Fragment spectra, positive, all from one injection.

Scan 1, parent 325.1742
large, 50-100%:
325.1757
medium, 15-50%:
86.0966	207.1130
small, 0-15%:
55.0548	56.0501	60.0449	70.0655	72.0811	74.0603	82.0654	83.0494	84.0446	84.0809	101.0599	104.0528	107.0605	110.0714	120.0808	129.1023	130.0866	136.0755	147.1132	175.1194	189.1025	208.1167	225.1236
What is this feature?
Tentative composition C16H25N2O5+. This scan alone may not settle the call. Eluted at 1.7 min.
Peak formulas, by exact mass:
  55.0548 C4H7+
  56.0501 C3H6N+
  70.0655 C4H8N+
  72.0811 C4H10N+
  74.0603 C3H8NO+
  83.0494 C5H7O+
  84.0446 C4H6NO+
  84.0809 C5H10N+
  86.0966 C5H12N+
  101.0599 C5H9O2+
  107.0605 C6H7N2+
  120.0808 C8H10N+
  129.1023 C6H13N2O+
  136.0755 C8H10NO+
  147.1132 C6H15N2O2+
  189.1025 C11H13N2O+
  207.1130 C11H15N2O2+
  225.1236 C11H17N2O3+
  325.1757 C16H25N2O5+ (precursor)

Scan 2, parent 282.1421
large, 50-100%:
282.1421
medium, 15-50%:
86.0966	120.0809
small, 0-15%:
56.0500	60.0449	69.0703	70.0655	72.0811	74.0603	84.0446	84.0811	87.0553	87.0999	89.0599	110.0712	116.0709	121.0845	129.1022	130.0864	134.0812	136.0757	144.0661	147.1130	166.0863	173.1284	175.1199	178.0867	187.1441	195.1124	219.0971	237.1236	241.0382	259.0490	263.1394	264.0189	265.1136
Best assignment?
Ion C11H21N3NaO4+, likely [M+Na]+ of C11H21N3O4; structure open. Likely class: Carboxylic acids and derivatives. Another ion of the same compound would help confirm this. Eluted at 1.7 min.
Peak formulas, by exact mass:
  56.0500 C3H6N+
  60.0449 C2H6NO+
  69.0703 C5H9+
  70.0655 C4H8N+
  72.0811 C4H10N+
  74.0603 C3H8NO+
  84.0446 C4H6NO+
  84.0811 C5H10N+
  86.0966 C5H12N+
  87.0553 C3H7N2O+
  89.0599 C4H9O2+
  110.0712 C5H8N3+
  116.0709 C5H10NO2+
  120.0809 C8H10N+
  129.1022 C6H13N2O+
  130.0864 C6H12NO2+
  134.0812 C5H12NO3+
  136.0757 C8H10NO+
  147.1130 C6H15N2O2+
  166.0863 C9H12NO2+
  173.1284 C8H17N2O2+
  178.0867 C10H12NO2+
  187.1441 C9H19N2O2+ (loss of C2H2NNaO2)
  195.1124 C10H15N2O2+ (loss of CH6NNaO2)
  282.1421 C11H21N3NaO4+ (precursor)

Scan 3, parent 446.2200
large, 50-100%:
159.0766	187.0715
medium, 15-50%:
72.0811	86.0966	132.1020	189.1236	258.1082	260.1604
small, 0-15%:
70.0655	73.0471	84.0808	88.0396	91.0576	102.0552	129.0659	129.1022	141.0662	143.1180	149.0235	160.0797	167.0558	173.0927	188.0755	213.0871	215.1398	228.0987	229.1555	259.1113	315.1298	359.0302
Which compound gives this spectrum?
Low-mass fragments fit 159.0766 C6H11N2O3+, 141.0662 C6H9N2O2+, 129.0659 C5H9N2O2+, 86.0966 C5H12N+, 84.0808 C5H10N+, 72.0811 C4H10N+, 70.0655 C4H8N+. Often a marker: 86.0966 (leucine or isoleucine immonium); isomers are possible. Eluted at 1.6 min.

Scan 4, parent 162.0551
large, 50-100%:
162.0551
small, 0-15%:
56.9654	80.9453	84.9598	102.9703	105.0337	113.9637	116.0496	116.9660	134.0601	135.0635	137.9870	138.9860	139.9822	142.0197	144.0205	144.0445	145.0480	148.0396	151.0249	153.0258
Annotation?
Ion C9H8NO2+, likely [M+H]+ of C9H7NO2; structure open. Eluted at 1.6 min.

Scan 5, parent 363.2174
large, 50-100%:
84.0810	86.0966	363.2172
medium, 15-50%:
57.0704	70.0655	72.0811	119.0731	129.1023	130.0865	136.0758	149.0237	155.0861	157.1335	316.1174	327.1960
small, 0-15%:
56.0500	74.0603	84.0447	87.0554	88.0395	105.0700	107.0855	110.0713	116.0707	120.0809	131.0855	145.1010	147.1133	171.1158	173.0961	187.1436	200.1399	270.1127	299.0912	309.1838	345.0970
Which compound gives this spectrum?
Losses from the precursor: 2 H2O to 327.1960. Low-mass fragments fit 155.0861 C12H11+, 145.1010 C11H13+, 131.0855 C10H11+, 130.0865 C6H12NO2+, 120.0809 C8H10N+, 116.0707 C5H10NO2+, 110.0713 C5H8N3+, 107.0855 C8H11+, 105.0700 C8H9+, 88.0395 C3H6NO2+, 87.0554 C3H7N2O+, 86.0966 C5H12N+, 84.0810 C5H10N+, 84.0447 C4H6NO+, 74.0603 C3H8NO+, 72.0811 C4H10N+, 70.0655 C4H8N+, 57.0704 C4H9+, 56.0500 C3H6N+. Often a marker: 110.0713 (histidine immonium), 86.0966 (leucine or isoleucine immonium), 84.0810 (lysine or pipecolate immonium); isomers are possible. Eluted at 1.7 min.

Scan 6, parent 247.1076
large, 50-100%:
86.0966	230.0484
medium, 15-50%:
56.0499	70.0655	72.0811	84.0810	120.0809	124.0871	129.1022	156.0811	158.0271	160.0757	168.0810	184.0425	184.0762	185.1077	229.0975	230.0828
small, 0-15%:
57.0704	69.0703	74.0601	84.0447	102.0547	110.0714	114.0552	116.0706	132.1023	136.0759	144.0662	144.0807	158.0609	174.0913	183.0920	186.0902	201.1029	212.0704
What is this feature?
Tentative composition C13H15N2O3+. This scan alone may not settle the call. Eluted at 1.5 min.
Peak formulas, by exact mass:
  56.0499 C3H6N+
  57.0704 C4H9+
  69.0703 C5H9+
  70.0655 C4H8N+
  72.0811 C4H10N+
  74.0601 C3H8NO+
  84.0447 C4H6NO+
  84.0810 C5H10N+
  102.0547 C4H8NO2+
  114.0552 C5H8NO2+
  116.0706 C5H10NO2+
  120.0809 C8H10N+
  136.0759 C8H10NO+
  144.0662 C6H10NO3+
  144.0807 C10H10N+
  156.0811 C11H10N+ (loss of C2H5NO3)
  158.0609 C10H8NO+ (loss of C3H7NO2)
  160.0757 C10H10NO+ (loss of C3H5NO2)
  168.0810 C12H10N+ (loss of CH5NO3)
  174.0913 C11H12NO+ (loss of C2H3NO2)
  183.0920 C12H11N2+ (loss of CH2O2 + H2O)
  184.0762 C12H10NO+ (loss of CH5NO2)
  185.1077 C12H13N2+ (loss of CH2O3)
  201.1029 C12H13N2O+ (loss of CH2O2)
  212.0704 C13H10NO2+ (loss of H2O + NH3)
  229.0975 C13H13N2O2+ (loss of H2O)

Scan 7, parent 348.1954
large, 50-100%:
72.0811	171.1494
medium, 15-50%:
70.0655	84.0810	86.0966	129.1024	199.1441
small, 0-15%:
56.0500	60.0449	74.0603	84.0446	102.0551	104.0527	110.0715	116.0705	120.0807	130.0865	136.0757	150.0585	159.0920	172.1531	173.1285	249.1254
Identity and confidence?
Tentatively Val-Val-Met, CSCCC(NC(=O)C(NC(=O)C(N)C(C)C)C(C)C)C(=O)O or a related isomer (C15H29N3O4S, [M+H]+). Eluted at 1.7 min.
Chance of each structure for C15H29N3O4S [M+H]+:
  Val-Val-Met, CSCCC(NC(=O)C(NC(=O)C(N)C(C)C)C(C)C)C(=O)O 0.55
  something else 0.45
Peak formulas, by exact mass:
  56.0500 C3H6N+
  60.0449 C2H6NO+
  70.0655 C4H8N+
  72.0811 C4H10N+
  74.0603 C3H8NO+
  84.0446 C4H6NO+
  84.0810 C5H10N+
  86.0966 C5H12N+
  104.0527 C4H10NS+
  110.0715 C5H8N3+
  116.0705 C5H10NO2+
  120.0807 C8H10N+
  129.1024 C6H13N2O+
  130.0865 C6H12NO2+
  136.0757 C8H10NO+
  150.0585 C5H12NO2S+
  159.0920 C10H11N2+
  171.1494 C9H19N2O+
  173.1285 C8H17N2O2+
  199.1441 C10H19N2O2+

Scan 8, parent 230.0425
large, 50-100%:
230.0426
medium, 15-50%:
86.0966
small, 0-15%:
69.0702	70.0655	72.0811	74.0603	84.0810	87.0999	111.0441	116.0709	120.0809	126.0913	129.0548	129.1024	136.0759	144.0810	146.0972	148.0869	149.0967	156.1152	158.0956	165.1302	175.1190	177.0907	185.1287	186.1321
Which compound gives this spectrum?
The ion is C10H9NNaO4+. Another ion of the same compound would help confirm this. Eluted at 1.7 min.

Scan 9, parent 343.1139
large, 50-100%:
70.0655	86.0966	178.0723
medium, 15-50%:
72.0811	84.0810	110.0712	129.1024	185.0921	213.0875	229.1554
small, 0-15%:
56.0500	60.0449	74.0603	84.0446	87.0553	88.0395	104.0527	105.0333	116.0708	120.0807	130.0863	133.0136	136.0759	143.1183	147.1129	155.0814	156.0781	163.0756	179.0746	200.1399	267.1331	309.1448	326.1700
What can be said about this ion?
Low-mass fragments fit 147.1129 C6H15N2O2+, 143.1183 C7H15N2O+, 120.0807 C8H10N+, 116.0708 C5H10NO2+, 110.0712 C5H8N3+, 88.0395 C3H6NO2+, 87.0553 C3H7N2O+, 86.0966 C5H12N+, 84.0810 C5H10N+, 84.0446 C4H6NO+, 74.0603 C3H8NO+, 72.0811 C4H10N+, 70.0655 C4H8N+, 60.0449 C2H6NO+. Often a marker: 110.0712 (histidine immonium), 86.0966 (leucine or isoleucine immonium), 84.0810 (lysine or pipecolate immonium); isomers are possible. Ranked ion formulas (unconfirmed): C15H23N2O3S2+ (91% of fragment height). Eluted at 1.6 min.

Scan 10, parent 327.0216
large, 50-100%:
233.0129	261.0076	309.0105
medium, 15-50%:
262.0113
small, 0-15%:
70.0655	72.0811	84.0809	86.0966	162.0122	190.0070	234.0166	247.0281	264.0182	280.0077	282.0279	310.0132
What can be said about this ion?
[M+H]+ of C11H10N4O4S2; best candidate, uncertain: Hirudonucleodisulfide b, CSc1c(C(O)CO)sc2nc3[nH]c(=O)[nH]c(=O)c3nc12. Likely class: Pteridines and derivatives. Eluted at 1.6 min.
Chance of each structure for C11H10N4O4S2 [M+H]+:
  Hirudonucleodisulfide b, CSc1c(C(O)CO)sc2nc3[nH]c(=O)[nH]c(=O)c3nc12 0.68
  something else 0.32
Peak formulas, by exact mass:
  162.0122 C7H4N3S+
  233.0129 C9H5N4O2S+ (loss of C2H6O2S)
  247.0281 C10H7N4O2S+ (loss of CH4O2S)
  309.0105 C11H9N4O3S2+ (loss of H2O)

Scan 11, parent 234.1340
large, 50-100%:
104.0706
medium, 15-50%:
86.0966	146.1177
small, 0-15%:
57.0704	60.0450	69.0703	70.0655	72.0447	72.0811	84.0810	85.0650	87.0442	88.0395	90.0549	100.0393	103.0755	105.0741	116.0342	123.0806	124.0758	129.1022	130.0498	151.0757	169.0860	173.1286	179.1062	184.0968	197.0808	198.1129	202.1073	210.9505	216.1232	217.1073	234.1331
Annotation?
[M+H]+ of C10H19NO5; best candidate, uncertain: Methyl pantothenate, COC(=O)CCNC(=O)C(O)C(C)(C)CO. Likely class: Carboxylic acids and derivatives. Eluted at 1.6 min.
Chance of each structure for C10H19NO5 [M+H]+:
  Methyl pantothenate, COC(=O)CCNC(=O)C(O)C(C)(C)CO 0.60
  something else 0.40
Peak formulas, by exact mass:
  57.0704 C4H9+
  60.0450 C2H6NO+
  72.0447 C3H6NO+
  72.0811 C4H10N+
  84.0810 C5H10N+
  85.0650 C5H9O+
  86.0966 C5H12N+
  88.0395 C3H6NO2+
  90.0549 C3H8NO2+
  100.0393 C4H6NO2+
  103.0755 C5H11O2+
  104.0706 C4H10NO2+
  124.0758 C7H10NO+
  130.0498 C5H8NO3+
  146.1177 C7H16NO2+ (loss of C3H4O3)
  151.0757 C9H11O2+ (loss of CH9NO3)
  169.0860 C9H13O3+ (loss of CH7NO2)
  184.0968 C9H14NO3+ (loss of CH6O2)
  202.1073 C9H16NO4+ (loss of CH4O)
  216.1232 C10H18NO4+ (loss of H2O)
  217.1073 C10H17O5+ (loss of NH3)
  234.1331 C10H20NO5+ (precursor)

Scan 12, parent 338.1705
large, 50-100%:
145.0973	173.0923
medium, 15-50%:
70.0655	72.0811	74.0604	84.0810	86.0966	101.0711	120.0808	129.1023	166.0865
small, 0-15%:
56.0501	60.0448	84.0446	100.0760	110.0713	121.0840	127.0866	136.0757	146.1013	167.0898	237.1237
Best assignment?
Tentatively Thr-Ala-Phe, CC(NC(=O)C(N)C(C)O)C(=O)NC(Cc1ccccc1)C(=O)O or a related isomer (C16H23N3O5, [M+H]+). Eluted at 1.6 min.
Chance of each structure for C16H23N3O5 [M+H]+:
  Thr-Ala-Phe, CC(NC(=O)C(N)C(C)O)C(=O)NC(Cc1ccccc1)C(=O)O 0.27
  Ala-Thr-Phe, CC(N)C(=O)NC(C(=O)NC(Cc1ccccc1)C(=O)O)C(C)O 0.05
  something else 0.68
Peak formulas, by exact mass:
  56.0501 C3H6N+
  60.0448 C2H6NO+
  70.0655 C4H8N+
  72.0811 C4H10N+
  74.0604 C3H8NO+
  84.0446 C4H6NO+
  84.0810 C5H10N+
  86.0966 C5H12N+
  100.0760 C5H10NO+
  101.0711 C4H9N2O+
  110.0713 C5H8N3+
  120.0808 C8H10N+
  127.0866 C6H11N2O+
  129.1023 C6H13N2O+
  136.0757 C8H10NO+
  145.0973 C6H13N2O2+
  166.0865 C9H12NO2+
  173.0923 C7H13N2O3+
  237.1237 C12H17N2O3+

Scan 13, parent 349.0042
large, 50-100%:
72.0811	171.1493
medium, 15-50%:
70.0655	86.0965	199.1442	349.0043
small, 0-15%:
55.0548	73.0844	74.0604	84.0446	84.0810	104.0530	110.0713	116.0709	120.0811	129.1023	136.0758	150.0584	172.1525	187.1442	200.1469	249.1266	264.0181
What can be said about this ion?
Tentative composition C11H10N4NaO4S2+. Another ion of the same compound would help confirm this. Eluted at 1.6 min.

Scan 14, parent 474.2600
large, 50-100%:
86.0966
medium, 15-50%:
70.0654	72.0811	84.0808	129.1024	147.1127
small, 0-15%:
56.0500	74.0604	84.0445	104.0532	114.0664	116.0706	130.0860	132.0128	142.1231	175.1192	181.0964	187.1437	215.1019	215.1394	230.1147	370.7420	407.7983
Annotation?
Low-mass fragments fit 147.1127 C6H15N2O2+, 142.1231 C8H16NO+, 116.0706 C5H10NO2+, 86.0966 C5H12N+, 84.0808 C5H10N+, 84.0445 C4H6NO+, 72.0811 C4H10N+, 70.0654 C4H8N+. Often a marker: 86.0966 (leucine or isoleucine immonium), 84.0808 (lysine or pipecolate immonium), 70.0654 (proline immonium); isomers are possible. Ranked ion formulas (unconfirmed): C25H36N3O6+ (91% of fragment height). Eluted at 1.6 min.

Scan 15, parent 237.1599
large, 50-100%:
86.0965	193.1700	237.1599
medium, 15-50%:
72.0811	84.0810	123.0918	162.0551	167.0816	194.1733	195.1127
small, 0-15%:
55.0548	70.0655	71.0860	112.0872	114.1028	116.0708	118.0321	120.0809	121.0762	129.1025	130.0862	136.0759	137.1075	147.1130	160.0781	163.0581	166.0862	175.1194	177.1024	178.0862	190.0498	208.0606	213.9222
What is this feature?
The ion is C13H21N2O2+. This scan alone may not settle the call. Eluted at 1.7 min.
Peak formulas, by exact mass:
  55.0548 C4H7+
  70.0655 C4H8N+
  71.0860 C5H11+
  72.0811 C4H10N+
  84.0810 C5H10N+
  86.0965 C5H12N+
  120.0809 C8H10N+
  121.0762 C7H9N2+
  123.0918 C7H11N2+
  129.1025 C6H13N2O+
  130.0862 C6H12NO2+
  136.0759 C8H10NO+
  137.1075 C8H13N2+
  147.1130 C6H15N2O2+ (loss of C7H6)
  166.0862 C9H12NO2+ (loss of C4H9N)
  167.0816 C8H11N2O2+ (loss of C5H10)
  177.1024 C10H13N2O+ (loss of C3H8O)
  178.0862 C10H12NO2+ (loss of C3H9N)
  193.1700 C12H21N2+ (loss of CO2)
  195.1127 C10H15N2O2+ (loss of C3H6)
  237.1599 C13H21N2O2+ (precursor)

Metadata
Organism: Rattus norvegicus
Mass spectrometer: Q Exactive
This injection: material: feces
Data set: ONR RatStudy
